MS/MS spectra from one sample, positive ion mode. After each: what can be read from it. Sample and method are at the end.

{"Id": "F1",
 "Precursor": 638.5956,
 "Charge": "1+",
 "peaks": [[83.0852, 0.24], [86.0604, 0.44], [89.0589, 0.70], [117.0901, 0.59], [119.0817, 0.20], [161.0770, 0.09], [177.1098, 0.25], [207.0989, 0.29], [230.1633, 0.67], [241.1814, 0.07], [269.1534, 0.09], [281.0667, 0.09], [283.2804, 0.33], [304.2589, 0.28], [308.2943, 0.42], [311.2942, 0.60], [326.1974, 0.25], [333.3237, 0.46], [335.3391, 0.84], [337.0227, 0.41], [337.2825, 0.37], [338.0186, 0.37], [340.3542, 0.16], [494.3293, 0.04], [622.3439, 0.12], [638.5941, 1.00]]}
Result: Low-mass fragments fit 89.0589 C4H9O2+, 86.0604 C4H8NO+, 83.0852 C6H11+. RT 904 s.

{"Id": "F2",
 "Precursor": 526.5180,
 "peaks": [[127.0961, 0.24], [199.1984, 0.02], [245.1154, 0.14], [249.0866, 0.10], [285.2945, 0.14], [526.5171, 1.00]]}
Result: Ion formula probably C33H68NO3+. This scan alone may not settle the call. RT 904 s.

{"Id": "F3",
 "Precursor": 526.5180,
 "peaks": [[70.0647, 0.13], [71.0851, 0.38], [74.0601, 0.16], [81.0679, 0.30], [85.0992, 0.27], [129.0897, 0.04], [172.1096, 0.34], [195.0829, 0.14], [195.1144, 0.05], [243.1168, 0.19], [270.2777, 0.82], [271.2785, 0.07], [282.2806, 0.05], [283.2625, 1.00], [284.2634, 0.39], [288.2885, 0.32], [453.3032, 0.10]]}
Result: Ion formula probably C33H68NO3+. RT 904 s.
Assigned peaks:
- m/z 288.2885 C17H38NO2+
- m/z 283.2625 C18H35O2+
- m/z 282.2806 C18H36NO+
- m/z 270.2777 C17H36NO+
- m/z 74.0601 C3H8NO+
- m/z 71.0851 C5H11+
- m/z 70.0647 C4H8N+

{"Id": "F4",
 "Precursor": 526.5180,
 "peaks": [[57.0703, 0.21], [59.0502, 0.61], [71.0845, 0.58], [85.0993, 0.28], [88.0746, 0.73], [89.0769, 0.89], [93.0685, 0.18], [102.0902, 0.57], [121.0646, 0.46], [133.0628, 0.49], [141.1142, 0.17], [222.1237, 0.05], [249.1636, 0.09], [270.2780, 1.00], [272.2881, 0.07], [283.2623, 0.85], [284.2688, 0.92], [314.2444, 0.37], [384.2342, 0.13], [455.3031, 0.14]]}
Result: Ion formula probably C33H68NO3+. This scan alone may not settle the call. RT 905 s.
Assigned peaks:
- m/z 283.2623 C18H35O2+
- m/z 270.2780 C17H36NO+
- m/z 121.0646 C8H9O+
- m/z 71.0845 C5H11+
- m/z 57.0703 C4H9+

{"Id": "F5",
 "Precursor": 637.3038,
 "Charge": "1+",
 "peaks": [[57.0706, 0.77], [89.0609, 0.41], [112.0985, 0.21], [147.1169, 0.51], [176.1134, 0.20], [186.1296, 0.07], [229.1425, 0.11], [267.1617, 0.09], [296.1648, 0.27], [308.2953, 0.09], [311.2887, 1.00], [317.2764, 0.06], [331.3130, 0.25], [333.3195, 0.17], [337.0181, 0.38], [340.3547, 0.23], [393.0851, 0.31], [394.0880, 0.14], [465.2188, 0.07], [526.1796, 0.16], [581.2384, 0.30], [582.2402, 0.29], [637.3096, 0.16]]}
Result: Ion formula probably C23H46N6NaO13+. This scan alone may not settle the call. RT 907 s.
Assigned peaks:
- m/z 581.2384 C19H38N6NaO13+ (loss of C4H8)
- m/z 311.2887 C14H36N6Na+
- m/z 308.2953 C20H38NO+
- m/z 296.1648 C19H22NO2+
- m/z 176.1134 C5H14N5O2+
- m/z 147.1169 C11H15+
- m/z 57.0706 C4H9+

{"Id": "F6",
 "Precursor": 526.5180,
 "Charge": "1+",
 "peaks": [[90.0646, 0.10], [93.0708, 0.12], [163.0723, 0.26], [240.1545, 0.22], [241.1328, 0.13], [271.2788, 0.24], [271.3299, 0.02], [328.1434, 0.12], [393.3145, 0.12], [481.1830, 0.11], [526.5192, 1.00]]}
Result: Ion formula probably C33H68NO3+. This scan alone may not settle the call. RT 908 s.

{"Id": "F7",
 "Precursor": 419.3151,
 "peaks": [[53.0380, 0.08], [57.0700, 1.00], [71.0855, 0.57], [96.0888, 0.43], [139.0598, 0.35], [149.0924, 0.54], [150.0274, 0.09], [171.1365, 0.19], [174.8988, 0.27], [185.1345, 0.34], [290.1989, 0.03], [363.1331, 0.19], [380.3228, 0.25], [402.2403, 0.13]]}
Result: Ion C26H43O4+, likely [M+H]+ of C26H42O4; structure open. Much of the strong signal is not assigned to this ion. RT 909 s.

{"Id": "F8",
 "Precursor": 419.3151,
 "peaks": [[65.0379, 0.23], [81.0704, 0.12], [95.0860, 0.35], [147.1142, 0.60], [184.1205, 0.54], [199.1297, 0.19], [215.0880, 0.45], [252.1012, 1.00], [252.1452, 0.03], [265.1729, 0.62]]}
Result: Ion formula probably C26H43O4+. This scan alone may not settle the call. Much of the strong signal is not assigned to this ion. RT 909 s.

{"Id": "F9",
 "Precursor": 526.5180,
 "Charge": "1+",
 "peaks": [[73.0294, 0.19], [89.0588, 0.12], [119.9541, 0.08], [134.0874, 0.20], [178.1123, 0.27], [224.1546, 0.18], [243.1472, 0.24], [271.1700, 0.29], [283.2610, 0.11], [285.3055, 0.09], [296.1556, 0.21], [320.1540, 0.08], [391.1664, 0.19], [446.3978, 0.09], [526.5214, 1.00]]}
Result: Ion formula probably C33H68NO3+. This scan alone may not settle the call. RT 910 s.

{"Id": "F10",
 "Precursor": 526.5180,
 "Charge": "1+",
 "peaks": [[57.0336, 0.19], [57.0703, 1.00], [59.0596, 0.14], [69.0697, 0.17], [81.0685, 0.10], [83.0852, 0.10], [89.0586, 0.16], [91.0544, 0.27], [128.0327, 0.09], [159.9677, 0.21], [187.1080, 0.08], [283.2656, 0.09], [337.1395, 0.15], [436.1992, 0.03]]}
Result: Ion formula probably C33H68NO3+. RT 910 s.
Assigned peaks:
- m/z 91.0544 C7H7+
- m/z 83.0852 C6H11+
- m/z 69.0697 C5H9+
- m/z 57.0703 C4H9+
- m/z 57.0336 C3H5O+
Chance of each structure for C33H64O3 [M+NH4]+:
- 11-oxotritriacontanoic acid, CCCCCCCCCCCCCCCCCCCCCCC(=O)CCCCCCCCCC(=O)O 0.14
- Methyl 13-oxodotriacontanoate, CCCCCCCCCCCCCCCCCCCC(=O)CCCCCCCCCCCC(=O)OC 0.06
- not listed 0.80

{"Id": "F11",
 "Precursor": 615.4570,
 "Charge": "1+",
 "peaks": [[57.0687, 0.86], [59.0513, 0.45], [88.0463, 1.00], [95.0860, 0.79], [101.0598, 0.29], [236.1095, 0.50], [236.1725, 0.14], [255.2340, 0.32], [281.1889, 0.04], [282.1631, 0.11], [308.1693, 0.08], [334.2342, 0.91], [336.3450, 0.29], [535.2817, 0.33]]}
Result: Low-mass fragments fit 101.0598 C5H9O2+, 95.0860 C7H11+. RT 910 s.

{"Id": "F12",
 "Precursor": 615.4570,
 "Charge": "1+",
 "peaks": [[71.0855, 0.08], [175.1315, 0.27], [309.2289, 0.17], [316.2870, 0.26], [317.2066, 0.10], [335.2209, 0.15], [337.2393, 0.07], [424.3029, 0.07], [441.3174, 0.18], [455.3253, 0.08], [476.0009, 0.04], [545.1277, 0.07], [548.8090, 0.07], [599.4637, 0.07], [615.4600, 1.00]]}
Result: Low-mass fragments fit 71.0855 C5H11+. Tentative formulas, best first: C33H63N2O8+, score 0.09. RT 912 s.

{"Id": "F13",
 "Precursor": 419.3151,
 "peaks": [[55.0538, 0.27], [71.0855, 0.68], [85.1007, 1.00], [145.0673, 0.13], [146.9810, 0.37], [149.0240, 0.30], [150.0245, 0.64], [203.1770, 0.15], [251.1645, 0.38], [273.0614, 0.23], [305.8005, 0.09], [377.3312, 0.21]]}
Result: Ion C26H43O4+, likely [M+H]+ of C26H42O4; structure open. RT 912 s.
Assigned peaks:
- m/z 251.1645 C15H23O3+
- m/z 149.0240 C8H5O3+
- m/z 85.1007 C6H13+
- m/z 71.0855 C5H11+
- m/z 55.0538 C4H7+
Chance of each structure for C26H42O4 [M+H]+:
- Maxacalcitol, C=C1C(=CC=C2CCCC3(C)C2CCC3C(C)OCCC(C)(C)O)CC(O)CC1O 0.30
- Diisononyl phthalate, CC(C)CCCCCCOC(=O)c1ccccc1C(=O)OCCCCCCC(C)C 0.07
- Octyl decyl phthalate, CCCCCCCCCCOC(=O)c1ccccc1C(=O)OCCCCCCCC 0.04
- bis(2-ethylheptyl) benzene-1,2-dicarboxylate, CCCCCC(CC)COC(=O)c1ccccc1C(=O)OCC(CC)CCCCC 0.03
- not listed 0.56

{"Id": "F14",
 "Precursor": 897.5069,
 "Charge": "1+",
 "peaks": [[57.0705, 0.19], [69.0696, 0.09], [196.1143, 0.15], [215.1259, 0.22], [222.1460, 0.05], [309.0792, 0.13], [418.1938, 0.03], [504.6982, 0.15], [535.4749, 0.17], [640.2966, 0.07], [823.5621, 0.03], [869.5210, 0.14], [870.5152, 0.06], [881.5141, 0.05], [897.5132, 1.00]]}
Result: Low-mass fragments fit 69.0696 C5H9+, 57.0705 C4H9+. RT 913 s.

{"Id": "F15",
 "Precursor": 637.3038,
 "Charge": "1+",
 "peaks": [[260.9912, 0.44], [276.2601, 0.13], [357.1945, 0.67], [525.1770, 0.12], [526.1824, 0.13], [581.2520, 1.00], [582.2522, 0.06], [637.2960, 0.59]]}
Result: Ion formula probably C23H46N6NaO13+. This scan alone may not settle the call. RT 913 s.
Assigned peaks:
- m/z 637.2960 C23H46N6NaO13+ (precursor)
- m/z 525.1770 C15H30N6NaO13+

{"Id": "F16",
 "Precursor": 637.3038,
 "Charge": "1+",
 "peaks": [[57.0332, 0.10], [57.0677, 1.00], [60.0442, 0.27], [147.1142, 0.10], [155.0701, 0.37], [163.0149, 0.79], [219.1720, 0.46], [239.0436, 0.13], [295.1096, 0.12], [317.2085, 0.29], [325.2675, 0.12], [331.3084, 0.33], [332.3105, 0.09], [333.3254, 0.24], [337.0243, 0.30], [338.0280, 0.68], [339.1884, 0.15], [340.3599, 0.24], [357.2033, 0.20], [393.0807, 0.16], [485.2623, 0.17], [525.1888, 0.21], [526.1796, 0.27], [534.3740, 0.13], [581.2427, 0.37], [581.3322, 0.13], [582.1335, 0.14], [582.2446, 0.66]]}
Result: Ion formula probably C23H46N6NaO13+. This scan alone may not settle the call. RT 913 s.
Assigned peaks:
- m/z 485.2623 C22H37N4O8+
- m/z 325.2675 C14H34N6NaO+
- m/z 219.1720 C13H24NaO+
- m/z 155.0701 C8H11O3+
- m/z 60.0442 C2H6NO+
- m/z 57.0332 C3H5O+

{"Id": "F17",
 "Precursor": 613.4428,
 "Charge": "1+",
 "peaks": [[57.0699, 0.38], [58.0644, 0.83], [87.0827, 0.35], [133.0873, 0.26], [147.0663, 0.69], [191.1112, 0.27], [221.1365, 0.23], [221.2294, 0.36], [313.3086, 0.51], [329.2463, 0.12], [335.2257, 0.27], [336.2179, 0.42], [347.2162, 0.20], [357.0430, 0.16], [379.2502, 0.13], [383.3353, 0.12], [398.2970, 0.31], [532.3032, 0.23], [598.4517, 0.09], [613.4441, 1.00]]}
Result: Low-mass fragments fit 58.0644 C3H8N+, 57.0699 C4H9+. RT 914 s.

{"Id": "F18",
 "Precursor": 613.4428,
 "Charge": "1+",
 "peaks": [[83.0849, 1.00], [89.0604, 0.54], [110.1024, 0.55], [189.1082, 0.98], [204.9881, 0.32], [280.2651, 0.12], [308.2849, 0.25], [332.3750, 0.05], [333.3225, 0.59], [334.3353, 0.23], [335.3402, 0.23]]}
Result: Low-mass fragments fit 89.0604 C4H9O2+, 83.0849 C6H11+. RT 914 s.

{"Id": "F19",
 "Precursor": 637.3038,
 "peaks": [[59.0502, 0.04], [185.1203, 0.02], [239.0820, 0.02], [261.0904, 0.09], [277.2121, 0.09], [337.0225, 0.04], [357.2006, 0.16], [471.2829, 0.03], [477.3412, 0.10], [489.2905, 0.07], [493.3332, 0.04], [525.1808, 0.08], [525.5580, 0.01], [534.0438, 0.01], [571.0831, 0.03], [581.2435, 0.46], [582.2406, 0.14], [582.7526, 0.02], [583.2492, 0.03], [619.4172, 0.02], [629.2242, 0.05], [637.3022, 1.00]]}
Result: Ion formula probably C23H46N6NaO13+. This scan alone may not settle the call. RT 914 s.

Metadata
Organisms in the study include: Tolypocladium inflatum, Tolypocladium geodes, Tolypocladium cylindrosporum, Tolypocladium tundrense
MS platform: 6545 Q-TOF LC/MS
Preparation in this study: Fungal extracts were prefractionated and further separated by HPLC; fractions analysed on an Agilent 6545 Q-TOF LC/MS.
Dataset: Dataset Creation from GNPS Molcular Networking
